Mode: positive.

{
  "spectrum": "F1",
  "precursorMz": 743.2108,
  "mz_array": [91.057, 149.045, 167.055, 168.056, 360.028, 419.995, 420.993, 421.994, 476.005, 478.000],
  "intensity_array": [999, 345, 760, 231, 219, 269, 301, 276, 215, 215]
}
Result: Low-mass fragments fit 149.045 C5H9O5+. No formula scored well. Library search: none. Elutes at 726 s.

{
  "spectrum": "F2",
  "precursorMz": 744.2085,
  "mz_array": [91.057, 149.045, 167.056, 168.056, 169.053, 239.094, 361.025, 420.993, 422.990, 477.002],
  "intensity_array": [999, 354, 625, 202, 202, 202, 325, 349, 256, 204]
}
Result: Low-mass fragments fit 168.056 C10H6N3+, 149.045 C5H9O5+. No formula scored well. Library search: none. Elutes at 726 s.

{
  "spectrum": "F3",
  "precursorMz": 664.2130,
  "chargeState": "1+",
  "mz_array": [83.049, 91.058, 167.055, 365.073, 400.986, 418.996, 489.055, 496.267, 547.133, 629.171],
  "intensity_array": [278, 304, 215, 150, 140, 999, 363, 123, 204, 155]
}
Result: Low-mass fragments fit 83.049 C5H7O+. No formula scored well. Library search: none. Elutes at 730 s.

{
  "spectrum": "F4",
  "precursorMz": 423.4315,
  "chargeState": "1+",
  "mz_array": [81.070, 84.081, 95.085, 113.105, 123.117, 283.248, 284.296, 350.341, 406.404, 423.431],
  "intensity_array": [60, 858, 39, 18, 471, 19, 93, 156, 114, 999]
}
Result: Likely N-(2,2,6,6-tetramethylpiperidin-4-yl)octadecanamide, CCCCCCCCCCCCCCCCCC(=O)NC1CC(C)(C)NC(C)(C)C1 or a close isomer (C27H54N2O, [M+H]+). Confidence 0.72. Elutes at 737 s.
Annotated peaks: m/z 81.070 C6H9+; m/z 84.081 C5H10N+; m/z 95.085 C7H11+; m/z 123.117 C9H15+; m/z 350.341 C23H44NO+ loss of C4H11N; m/z 406.404 C27H52NO+ loss of NH3; m/z 423.431 C27H55N2O+ precursor
Candidates for C27H54N2O [M+H]+, with the chance of each: N-(2,2,6,6-tetramethylpiperidin-4-yl)octadecanamide, CCCCCCCCCCCCCCCCCC(=O)NC1CC(C)(C)NC(C)(C)C1 0.72; other 0.28

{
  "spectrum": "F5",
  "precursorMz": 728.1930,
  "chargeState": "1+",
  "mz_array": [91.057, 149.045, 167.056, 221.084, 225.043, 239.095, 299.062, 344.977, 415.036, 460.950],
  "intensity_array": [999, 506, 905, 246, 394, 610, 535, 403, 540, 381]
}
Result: Reads as siloxane background ion. Confidence 0.95. Elutes at 750 s.

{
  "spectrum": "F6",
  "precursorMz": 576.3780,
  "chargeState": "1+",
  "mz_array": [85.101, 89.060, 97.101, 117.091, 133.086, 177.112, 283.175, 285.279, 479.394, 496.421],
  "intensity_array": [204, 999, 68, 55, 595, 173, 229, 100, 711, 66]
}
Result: Tentatively CCCCCCCCCCCCCCOCCOCCOCCOCCOCCOCCOS(=O)(=O)O or a related isomer (C26H54O10S, [M+NH4]+). Confidence 0.53. Elutes at 756 s.
Annotated peaks: m/z 85.101 C6H13+; m/z 89.060 C4H9O2+; m/z 97.101 C7H13+; m/z 117.091 C6H13O2+; m/z 133.086 C6H13O3+; m/z 177.112 C8H17O4+; m/z 283.175 C12H27O7+; m/z 285.279 C18H37O2+; m/z 479.394 C26H55O7+ loss of H3NO3S
Candidates for C26H54O10S [M+NH4]+, with the chance of each: CCCCCCCCCCCCCCOCCOCCOCCOCCOCCOCCOS(=O)(=O)O 0.53; other 0.47

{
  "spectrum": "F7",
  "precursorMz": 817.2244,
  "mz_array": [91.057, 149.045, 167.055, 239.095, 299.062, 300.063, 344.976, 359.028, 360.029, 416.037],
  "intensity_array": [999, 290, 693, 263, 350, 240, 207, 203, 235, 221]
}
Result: No formula scored well. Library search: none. Elutes at 761 s.

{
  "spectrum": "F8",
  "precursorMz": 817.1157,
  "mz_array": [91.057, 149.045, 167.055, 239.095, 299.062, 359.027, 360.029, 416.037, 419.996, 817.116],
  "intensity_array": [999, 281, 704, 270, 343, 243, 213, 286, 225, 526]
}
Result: Low-mass fragments fit 149.045 C5H9O5+. No formula scored well. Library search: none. Elutes at 762 s.

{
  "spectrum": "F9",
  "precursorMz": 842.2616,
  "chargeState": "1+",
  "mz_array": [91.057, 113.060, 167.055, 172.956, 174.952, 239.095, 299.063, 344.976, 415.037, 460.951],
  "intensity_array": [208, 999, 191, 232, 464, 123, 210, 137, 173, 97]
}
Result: Low-mass fragments fit 113.060 C6H9O2+. No formula scored well. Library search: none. Elutes at 768 s.

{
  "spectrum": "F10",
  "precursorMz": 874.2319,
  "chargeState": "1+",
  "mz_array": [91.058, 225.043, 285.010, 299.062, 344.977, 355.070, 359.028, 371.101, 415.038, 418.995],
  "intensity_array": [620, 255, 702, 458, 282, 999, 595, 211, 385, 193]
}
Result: Reads as siloxane background ion. Confidence 0.95. Elutes at 770 s.

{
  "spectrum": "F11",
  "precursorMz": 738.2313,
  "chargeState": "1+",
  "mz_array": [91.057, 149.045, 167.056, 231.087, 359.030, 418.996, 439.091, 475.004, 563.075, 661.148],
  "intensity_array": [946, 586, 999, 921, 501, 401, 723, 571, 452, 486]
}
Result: Low-mass fragments fit 149.045 C5H9O5+. No formula scored well. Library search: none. Elutes at 772 s.

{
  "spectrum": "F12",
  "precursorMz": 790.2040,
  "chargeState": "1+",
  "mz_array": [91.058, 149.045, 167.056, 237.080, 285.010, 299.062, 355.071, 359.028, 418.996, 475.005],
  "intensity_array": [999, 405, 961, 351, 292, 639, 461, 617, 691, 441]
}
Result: Reads as siloxane background ion. Confidence 0.95. Elutes at 777 s.

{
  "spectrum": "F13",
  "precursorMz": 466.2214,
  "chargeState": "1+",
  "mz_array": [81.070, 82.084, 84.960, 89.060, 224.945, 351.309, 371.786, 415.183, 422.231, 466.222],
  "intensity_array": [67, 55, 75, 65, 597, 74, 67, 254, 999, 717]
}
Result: Neutral losses: CO2 to 422.231. Low-mass fragments fit 89.060 C4H9O2+, 81.070 C6H9+. No formula scored well. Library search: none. Elutes at 787 s.

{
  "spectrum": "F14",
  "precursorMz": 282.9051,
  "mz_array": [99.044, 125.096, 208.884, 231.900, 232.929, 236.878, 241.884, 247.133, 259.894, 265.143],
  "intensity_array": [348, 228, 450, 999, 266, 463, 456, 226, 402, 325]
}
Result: No formula scored well. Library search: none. Elutes at 792 s.

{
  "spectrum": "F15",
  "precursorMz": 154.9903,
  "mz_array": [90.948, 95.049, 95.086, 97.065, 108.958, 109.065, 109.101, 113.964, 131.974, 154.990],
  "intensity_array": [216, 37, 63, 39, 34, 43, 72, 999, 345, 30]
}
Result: Reads as iron adduct ion (FeC4H7N2O+). Confidence 0.92. Elutes at 811 s.

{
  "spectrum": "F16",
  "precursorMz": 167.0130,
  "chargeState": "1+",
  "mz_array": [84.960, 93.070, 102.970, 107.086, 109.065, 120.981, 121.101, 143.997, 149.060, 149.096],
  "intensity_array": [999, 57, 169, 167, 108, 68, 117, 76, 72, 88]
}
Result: Reads as calcium adduct ion (CaC5H7N2O2+). Confidence 0.54. Elutes at 900 s.

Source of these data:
Source given for the study: environmental samples
Instrument: Q Exactive
Study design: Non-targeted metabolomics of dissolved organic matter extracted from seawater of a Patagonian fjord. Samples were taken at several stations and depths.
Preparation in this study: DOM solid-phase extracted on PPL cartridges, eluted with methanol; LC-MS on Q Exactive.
Sample metadata: setting: water depth 900 m; material: seawater dissolved organic matter (PPL extract); extract: PPL solid-phase extraction, methanol
Dataset: DOM - Patagonia Fjord
